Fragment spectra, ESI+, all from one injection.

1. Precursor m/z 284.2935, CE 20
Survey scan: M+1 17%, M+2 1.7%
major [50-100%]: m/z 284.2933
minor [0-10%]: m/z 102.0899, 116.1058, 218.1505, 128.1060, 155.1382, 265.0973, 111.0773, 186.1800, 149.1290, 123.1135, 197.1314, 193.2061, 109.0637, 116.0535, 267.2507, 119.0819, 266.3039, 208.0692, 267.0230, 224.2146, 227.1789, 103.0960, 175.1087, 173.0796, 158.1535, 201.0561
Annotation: Composition C18H38NO+; not identified further. Retention time: 9.6 min.

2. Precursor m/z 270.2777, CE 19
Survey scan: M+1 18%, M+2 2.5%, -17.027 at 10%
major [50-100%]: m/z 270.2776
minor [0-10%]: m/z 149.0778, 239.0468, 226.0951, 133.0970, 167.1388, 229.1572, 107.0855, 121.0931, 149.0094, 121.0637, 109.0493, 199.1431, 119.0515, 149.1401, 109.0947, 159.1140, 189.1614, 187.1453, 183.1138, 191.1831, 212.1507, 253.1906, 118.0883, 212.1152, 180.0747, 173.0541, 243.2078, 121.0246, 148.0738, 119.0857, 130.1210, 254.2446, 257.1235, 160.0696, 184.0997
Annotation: Tentative composition C17H36NO+. A better scan would help confirm this. Retention time: 9.5 min.

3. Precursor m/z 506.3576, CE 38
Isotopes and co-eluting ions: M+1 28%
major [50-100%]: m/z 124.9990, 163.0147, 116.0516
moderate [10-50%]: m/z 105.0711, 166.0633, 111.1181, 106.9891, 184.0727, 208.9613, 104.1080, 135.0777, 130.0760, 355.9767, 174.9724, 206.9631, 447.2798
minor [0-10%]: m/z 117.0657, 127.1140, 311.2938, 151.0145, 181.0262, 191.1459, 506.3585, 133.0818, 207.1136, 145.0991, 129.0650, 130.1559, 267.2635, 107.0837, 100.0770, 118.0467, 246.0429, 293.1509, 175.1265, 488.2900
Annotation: Tentative composition C26H53NO6P+. (p = 0.84). Retention time: 9.7 min.
Assigned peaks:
- 106.9891: C2H4O3P+
- 124.9990: C2H6O4P+
- 130.0760: C10H10+•
- 151.0145: C4H8O4P+
- 163.0147: C5H8O4P+
- 166.0633: C12H8N+
- 184.0727: C5H15NO4P+
- 207.1136: C9H20O3P+
- 293.1509: C13H26O5P+
- 311.2938: C20H39O2+
- 506.3585: precursor

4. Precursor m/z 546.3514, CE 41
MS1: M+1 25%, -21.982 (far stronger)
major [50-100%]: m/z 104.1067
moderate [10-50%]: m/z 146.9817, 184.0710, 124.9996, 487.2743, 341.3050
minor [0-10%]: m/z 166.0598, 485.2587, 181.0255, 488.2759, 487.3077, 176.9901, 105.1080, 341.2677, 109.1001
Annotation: Tentative composition C26H54NNaO7P+. (p = 0.72). Retention time: 9.5 min.
Assigned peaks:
- 104.1067: C5H14NO+
- 146.9817: C2H5NaO4P+
- 184.0710: C9H12O4+•
- 341.3050: C24H39N+•
- 487.2743: C23H45NaO7P+ (C3H9N lost)

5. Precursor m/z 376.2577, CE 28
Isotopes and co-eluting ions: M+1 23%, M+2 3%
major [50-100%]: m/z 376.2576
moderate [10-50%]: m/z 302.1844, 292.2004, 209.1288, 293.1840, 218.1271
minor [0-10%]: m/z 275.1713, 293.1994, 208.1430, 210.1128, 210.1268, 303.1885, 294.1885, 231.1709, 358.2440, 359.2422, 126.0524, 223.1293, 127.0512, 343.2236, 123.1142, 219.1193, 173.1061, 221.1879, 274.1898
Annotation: Tentatively CC(C)(C)C(=O)Nc1cc(NC(=O)C(C)(C)C)cc(NC(=O)C(C)(C)C)c1 (C21H33N3O3, [M+H]+). Likely class: Benzene and substituted derivatives. (p = 0.51). Retention time: 9.5 min.
Assigned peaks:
- 208.1430: C11H18N3O+
- 218.1271: C12H16N3O+
- 292.2004: C16H26N3O2+ (C5H8O lost)
- 293.1840: C16H25N2O3+ (C5H9N lost)
- 293.1994: C20H25N2+ (CH9NO3 lost)
- 302.1844: C17H24N3O2+ (C4H10O lost)
- 376.2576: precursor
Possible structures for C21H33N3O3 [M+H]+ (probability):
- CC(C)(C)C(=O)Nc1cc(NC(=O)C(C)(C)C)cc(NC(=O)C(C)(C)C)c1: 0.51
- something else: 0.49

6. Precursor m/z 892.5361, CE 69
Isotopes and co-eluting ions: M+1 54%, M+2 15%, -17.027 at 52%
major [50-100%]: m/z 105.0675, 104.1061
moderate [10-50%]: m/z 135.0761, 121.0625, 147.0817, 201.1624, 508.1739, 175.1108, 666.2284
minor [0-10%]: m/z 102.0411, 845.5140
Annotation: Tentative composition C48H78NO14+. Some main peaks are unassigned, so the spectrum may be mixed. Retention time: 9.7 min.

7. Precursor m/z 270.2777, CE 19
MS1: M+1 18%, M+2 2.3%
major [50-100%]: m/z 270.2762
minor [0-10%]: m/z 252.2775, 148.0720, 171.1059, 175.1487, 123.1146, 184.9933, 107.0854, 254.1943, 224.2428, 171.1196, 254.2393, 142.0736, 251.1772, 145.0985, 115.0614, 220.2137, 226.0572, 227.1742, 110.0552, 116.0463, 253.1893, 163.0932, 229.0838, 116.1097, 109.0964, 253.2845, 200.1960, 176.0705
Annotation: Tentative composition C17H36NO+. Retention time: 9.7 min.

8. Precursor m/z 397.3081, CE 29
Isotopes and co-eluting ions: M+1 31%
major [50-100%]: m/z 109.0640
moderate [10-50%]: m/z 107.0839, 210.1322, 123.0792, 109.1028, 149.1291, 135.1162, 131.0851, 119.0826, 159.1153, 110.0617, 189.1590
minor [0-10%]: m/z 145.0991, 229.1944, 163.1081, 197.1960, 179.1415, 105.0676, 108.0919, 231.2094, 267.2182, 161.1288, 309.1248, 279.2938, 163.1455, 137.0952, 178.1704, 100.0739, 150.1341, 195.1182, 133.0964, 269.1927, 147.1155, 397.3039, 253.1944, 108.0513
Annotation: Tentative composition C27H41O2+. Likely class: Steroids and steroid derivatives. (p = 0.83). Retention time: 9.7 min.
Assigned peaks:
- 107.0839: C8H11+
- 109.0640: C7H9O+
- 123.0792: C8H11O+
- 131.0851: C10H11+
- 135.1162: C10H15+
- 137.0952: C9H13O+
- 147.1155: C11H15+
- 159.1153: C12H15+
- 179.1415: C12H19O+
- 229.1944: C17H25+
- 231.2094: C17H27+
- 253.1944: C19H25+
- 397.3039: precursor

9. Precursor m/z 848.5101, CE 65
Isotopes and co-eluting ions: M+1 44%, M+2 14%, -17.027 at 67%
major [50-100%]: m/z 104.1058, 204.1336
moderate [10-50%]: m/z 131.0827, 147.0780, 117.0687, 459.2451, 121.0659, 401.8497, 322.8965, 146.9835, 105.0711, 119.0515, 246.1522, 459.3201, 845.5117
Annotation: By mass alone: 117.0687 C9H9+, 104.1058 C5H14NO+. Often a marker: 104.1058 (choline); isomers are possible. Retention time: 9.5 min.

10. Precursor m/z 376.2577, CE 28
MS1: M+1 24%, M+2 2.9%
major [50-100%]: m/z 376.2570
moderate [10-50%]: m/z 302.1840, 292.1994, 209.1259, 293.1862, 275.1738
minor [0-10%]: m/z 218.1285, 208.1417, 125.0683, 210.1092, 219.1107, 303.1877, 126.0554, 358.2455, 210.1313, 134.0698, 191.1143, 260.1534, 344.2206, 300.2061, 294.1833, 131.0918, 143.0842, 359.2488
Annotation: Tentatively CC(C)(C)C(=O)Nc1cc(NC(=O)C(C)(C)C)cc(NC(=O)C(C)(C)C)c1 (C21H33N3O3, [M+H]+). Likely class: Benzene and substituted derivatives. (p = 0.51). Retention time: 9.7 min.
Assigned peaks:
- 134.0698: C7H8N3+
- 219.1107: C12H15N2O2+
- 275.1738: C16H23N2O2+
- 292.1994: C16H26N3O2+ (C5H8O lost)
- 293.1862: C19H23N3+•
- 302.1840: C17H24N3O2+ (C4H10O lost)
- 358.2455: C21H32N3O2+ (H2O lost)
- 376.2570: precursor
Possible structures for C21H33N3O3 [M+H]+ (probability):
- CC(C)(C)C(=O)Nc1cc(NC(=O)C(C)(C)C)cc(NC(=O)C(C)(C)C)c1: 0.51
- something else: 0.49

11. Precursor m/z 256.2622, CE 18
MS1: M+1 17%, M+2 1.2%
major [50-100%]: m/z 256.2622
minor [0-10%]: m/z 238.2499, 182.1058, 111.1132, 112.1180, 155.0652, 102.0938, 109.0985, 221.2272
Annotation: Composition C16H34NO+; not identified further. A better scan would help confirm this. Retention time: 9.5 min.

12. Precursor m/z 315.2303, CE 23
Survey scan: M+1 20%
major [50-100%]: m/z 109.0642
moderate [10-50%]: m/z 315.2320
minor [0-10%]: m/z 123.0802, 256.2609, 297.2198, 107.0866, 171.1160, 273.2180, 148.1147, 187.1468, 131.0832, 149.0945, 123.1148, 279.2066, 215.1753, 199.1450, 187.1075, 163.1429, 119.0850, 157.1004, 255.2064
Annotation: Tentatively progesterone, CC(=O)C1CCC2C3CCC4=CC(=O)CCC4(C)C3CCC12C (C21H30O2, [M+H]+). Likely class: Steroids and steroid derivatives. (p = 0.57). Retention time: 9.7 min.
Assigned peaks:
- 109.0642: C7H9O+
- 123.0802: C8H11O+
- 149.0945: C10H13O+
- 171.1160: C13H15+
- 187.1468: C14H19+
- 297.2198: C21H29O+ (H2O lost)
- 315.2320: precursor
Possible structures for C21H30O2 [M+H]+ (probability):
- progesterone, CC(=O)C1CCC2C3CCC4=CC(=O)CCC4(C)C3CCC12C: 0.57
- C=C1CCC(O)CC1=CC=C1CCCC2(C)C(C(C)=O)CCC12: 0.08
- CC(=O)C1CCC2C1CCC1(C)C2CCC2=CC(=O)CCC21C: 0.07
- CC(C)C12CCC3C(CCC4=CC(=O)CCC43C)C1CCC2=O: 0.04
- something else: 0.24

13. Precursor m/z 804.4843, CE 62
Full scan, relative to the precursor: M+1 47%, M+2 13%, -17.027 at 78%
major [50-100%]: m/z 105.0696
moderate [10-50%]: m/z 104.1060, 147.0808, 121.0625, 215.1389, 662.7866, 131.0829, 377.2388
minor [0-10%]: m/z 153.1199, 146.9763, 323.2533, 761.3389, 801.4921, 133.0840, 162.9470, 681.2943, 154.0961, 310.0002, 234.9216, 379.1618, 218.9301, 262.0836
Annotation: By mass alone: 105.0696 C8H9+, 104.1060 C5H14NO+. Often a marker: 104.1060 (choline); isomers are possible. Retention time: 9.5 min.

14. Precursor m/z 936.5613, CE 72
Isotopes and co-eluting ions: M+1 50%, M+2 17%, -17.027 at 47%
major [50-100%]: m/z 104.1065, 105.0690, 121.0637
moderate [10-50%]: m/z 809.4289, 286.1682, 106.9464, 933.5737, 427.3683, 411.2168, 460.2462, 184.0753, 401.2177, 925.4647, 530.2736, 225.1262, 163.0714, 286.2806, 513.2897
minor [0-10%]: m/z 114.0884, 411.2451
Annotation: By mass alone: 105.0690 C8H9+, 104.1065 C5H14NO+. Often a marker: 104.1065 (choline); isomers are possible. Retention time: 9.6 min.

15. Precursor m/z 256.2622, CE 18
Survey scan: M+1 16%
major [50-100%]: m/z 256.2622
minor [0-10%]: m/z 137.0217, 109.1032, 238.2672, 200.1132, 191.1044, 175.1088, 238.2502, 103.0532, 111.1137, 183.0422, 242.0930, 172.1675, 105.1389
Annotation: Tentative composition C16H34NO+. Retention time: 9.7 min.

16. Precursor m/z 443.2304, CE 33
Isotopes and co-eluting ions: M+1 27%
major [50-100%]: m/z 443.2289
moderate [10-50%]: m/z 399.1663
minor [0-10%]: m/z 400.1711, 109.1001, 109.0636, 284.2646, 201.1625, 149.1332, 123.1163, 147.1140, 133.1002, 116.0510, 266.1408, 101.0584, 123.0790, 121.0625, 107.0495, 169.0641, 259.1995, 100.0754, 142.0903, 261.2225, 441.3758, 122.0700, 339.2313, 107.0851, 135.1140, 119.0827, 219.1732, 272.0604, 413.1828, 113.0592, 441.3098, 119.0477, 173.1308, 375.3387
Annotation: Tentative composition C28H31N2O3+. (p = 0.69). Retention time: 9.5 min.
Assigned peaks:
- 100.0754: C5H10NO+
- 101.0584: C5H9O2+
- 107.0495: C7H7O+
- 107.0851: C8H11+
- 109.0636: C7H9O+
- 109.1001: C8H13+
- 113.0592: C6H9O2+
- 119.0477: C8H7O+
- 123.0790: C8H11O+
- 123.1163: C9H15+
- 133.1002: C10H13+
- 169.0641: C12H9O+
- 173.1308: C13H17+
- 201.1625: C15H21+
- 219.1732: C15H23O+
- 266.1408: C17H18N2O+•
- 399.1663: C25H23N2O3+ (C3H8 lost)
- 413.1828: C26H25N2O3+ (C2H6 lost)
- 443.2289: precursor

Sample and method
Sample origin: Homo sapiens
MS platform: Agilent 6550 QTOF
Method: RPLC positive mode
Material: follicular fluid
Clinical group: unexplained infertility
Sample metadata: sample source: Follicular fluid; fertility status: UI
Study: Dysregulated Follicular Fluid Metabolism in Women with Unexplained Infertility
